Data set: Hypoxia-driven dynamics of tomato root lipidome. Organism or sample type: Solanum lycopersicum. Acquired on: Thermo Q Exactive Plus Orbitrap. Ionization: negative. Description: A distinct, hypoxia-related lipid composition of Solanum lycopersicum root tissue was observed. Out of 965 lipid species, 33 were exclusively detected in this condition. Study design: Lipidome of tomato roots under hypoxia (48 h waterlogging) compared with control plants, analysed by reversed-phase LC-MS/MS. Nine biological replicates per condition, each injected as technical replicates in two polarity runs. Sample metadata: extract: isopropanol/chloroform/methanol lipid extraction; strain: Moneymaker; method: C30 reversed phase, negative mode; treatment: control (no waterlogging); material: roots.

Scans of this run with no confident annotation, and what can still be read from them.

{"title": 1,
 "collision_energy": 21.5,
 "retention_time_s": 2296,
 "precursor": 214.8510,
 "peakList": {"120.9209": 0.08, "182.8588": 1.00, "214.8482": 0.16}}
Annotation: Likely inorganic or metal-containing ion. A better scan would help confirm this. Estimated probability 0.78. The spectrum may be mixed.

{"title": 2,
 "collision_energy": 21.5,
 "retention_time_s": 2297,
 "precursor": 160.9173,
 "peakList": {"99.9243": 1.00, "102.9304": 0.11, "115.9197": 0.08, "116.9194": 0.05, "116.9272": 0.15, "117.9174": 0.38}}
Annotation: Likely inorganic or metal-containing ion. Estimated probability 0.80. The spectrum may be mixed.

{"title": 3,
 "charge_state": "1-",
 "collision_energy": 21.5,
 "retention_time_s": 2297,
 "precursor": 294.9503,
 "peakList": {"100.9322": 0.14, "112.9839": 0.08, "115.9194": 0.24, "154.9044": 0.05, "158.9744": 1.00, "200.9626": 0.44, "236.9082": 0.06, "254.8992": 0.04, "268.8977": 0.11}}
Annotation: Likely inorganic or metal-containing ion. Estimated probability 0.80.
